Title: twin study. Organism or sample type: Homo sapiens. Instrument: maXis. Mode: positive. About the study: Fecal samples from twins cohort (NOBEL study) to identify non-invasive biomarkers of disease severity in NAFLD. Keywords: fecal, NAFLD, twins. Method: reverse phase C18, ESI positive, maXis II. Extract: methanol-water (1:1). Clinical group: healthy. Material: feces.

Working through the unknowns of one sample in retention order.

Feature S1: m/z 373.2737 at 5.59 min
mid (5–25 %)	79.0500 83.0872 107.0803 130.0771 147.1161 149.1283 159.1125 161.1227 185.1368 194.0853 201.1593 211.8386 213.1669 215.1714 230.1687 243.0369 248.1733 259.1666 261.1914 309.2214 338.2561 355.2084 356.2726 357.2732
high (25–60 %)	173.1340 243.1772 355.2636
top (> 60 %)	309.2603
Ion formula probably C24H37O3+. Much of the strong signal is not assigned to this ion.

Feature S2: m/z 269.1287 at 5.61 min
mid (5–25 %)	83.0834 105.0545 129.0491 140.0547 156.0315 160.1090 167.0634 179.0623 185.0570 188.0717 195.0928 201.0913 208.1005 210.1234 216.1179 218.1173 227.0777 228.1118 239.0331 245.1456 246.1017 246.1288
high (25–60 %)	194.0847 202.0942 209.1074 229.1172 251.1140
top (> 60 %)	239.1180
Ion formula probably C16H17N2O2+. Much of the strong signal is not assigned to this ion.

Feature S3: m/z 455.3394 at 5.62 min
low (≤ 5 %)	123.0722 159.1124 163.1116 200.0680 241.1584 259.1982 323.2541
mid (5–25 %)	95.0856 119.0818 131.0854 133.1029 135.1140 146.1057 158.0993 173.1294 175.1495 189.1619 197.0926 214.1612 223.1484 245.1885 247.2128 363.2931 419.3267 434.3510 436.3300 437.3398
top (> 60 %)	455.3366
By mass alone: 163.1116 C11H15O+, 159.1124 C7H15N2O2+, 131.0854 C10H11+, 95.0856 C7H11+. Formula: undetermined. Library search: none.

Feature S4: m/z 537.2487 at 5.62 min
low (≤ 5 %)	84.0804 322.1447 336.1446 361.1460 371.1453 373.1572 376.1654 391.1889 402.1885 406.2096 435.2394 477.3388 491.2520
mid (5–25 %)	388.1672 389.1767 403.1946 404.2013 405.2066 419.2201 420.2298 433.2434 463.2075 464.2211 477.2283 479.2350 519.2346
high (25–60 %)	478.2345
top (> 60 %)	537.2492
Ion formula probably C32H33N4O4+.

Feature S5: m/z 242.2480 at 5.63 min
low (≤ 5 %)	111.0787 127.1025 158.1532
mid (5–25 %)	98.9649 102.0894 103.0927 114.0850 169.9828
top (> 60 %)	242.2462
Ion formula probably C15H32NO+. This scan alone may not settle the call.

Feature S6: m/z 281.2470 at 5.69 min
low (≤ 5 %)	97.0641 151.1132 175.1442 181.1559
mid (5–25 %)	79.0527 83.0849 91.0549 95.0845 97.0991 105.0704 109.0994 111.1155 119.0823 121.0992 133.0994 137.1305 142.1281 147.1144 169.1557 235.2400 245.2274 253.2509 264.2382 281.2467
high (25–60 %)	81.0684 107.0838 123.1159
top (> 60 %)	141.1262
Ion formula C18H33O2+; adduct and structure open. This scan alone may not settle the call.
Peak formulas, by exact mass: m/z 83.0849 C6H11+ | m/z 95.0845 C7H11+ | m/z 97.0641 C6H9O+ | m/z 105.0704 C8H9+ | m/z 111.1155 C8H15+ | m/z 123.1159 C9H15+ | m/z 141.1262 C9H17O+ | m/z 235.2400 C17H31+ (CH2O2 lost) | m/z 253.2509 C17H33O+ (CO lost) | m/z 281.2467 precursor

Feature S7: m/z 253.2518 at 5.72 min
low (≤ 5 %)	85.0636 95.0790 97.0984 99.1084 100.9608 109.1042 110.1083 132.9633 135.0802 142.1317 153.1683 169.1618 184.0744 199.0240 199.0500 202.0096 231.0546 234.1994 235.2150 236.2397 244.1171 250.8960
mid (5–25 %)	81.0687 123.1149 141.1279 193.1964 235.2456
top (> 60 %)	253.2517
Ion formula C17H33O+; adduct and structure open. This scan alone may not settle the call.

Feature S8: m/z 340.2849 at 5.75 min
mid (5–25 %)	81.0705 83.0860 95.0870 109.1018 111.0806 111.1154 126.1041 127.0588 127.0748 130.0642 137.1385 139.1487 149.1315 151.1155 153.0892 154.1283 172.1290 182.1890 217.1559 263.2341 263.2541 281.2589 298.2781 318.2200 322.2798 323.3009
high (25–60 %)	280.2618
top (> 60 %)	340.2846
Ion formula C20H38NO3+; adduct and structure open.

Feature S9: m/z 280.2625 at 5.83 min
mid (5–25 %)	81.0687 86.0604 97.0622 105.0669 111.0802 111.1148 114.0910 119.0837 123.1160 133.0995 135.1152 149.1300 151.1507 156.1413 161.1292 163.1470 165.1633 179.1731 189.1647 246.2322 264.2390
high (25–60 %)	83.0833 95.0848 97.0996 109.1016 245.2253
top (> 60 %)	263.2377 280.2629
Ion formula probably C18H34NO+.

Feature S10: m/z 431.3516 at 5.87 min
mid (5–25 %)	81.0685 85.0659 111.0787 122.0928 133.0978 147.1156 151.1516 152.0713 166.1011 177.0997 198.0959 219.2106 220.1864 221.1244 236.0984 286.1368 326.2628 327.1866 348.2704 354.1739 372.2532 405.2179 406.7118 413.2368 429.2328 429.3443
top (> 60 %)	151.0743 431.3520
Ion formula probably C28H47O3+.

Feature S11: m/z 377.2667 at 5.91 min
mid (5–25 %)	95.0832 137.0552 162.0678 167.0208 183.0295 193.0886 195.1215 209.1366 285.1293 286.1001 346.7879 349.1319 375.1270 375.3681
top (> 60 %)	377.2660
Ion formula probably C21H38NaO4+. This scan alone may not settle the call.

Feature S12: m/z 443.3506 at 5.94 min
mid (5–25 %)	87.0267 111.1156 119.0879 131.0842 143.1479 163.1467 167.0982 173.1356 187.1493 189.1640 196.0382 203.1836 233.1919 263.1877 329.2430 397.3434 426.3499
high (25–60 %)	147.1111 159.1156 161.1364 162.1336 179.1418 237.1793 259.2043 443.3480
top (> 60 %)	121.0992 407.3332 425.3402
Ion formula C29H47O3+; adduct and structure open.

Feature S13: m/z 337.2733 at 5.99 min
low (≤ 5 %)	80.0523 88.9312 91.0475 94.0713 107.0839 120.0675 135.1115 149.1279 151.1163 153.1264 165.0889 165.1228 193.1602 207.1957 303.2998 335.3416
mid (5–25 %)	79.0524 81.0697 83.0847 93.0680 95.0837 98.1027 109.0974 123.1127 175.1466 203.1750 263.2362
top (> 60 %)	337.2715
A weak lead: MG 18:2, C21H38O4, [M+H-H2O]+.

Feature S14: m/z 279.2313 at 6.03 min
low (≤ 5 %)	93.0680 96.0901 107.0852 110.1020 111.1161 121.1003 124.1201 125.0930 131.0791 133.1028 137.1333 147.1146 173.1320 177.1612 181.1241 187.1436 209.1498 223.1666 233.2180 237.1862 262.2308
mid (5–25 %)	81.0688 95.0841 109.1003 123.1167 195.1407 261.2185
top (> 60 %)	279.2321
Ion formula C18H31O2+; adduct and structure open. This scan alone may not settle the call.
Peak formulas, by exact mass: m/z 81.0688 C6H9+ | m/z 95.0841 C7H11+ | m/z 107.0852 C8H11+ | m/z 109.1003 C8H13+ | m/z 111.1161 C8H15+ | m/z 121.1003 C9H13+ | m/z 123.1167 C9H15+ | m/z 279.2321 precursor

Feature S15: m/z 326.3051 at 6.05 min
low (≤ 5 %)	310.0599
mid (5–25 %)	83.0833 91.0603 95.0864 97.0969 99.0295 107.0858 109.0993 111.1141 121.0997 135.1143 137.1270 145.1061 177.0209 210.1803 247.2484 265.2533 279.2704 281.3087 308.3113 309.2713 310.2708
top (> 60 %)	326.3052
Ion formula C20H40NO2+; adduct and structure open.
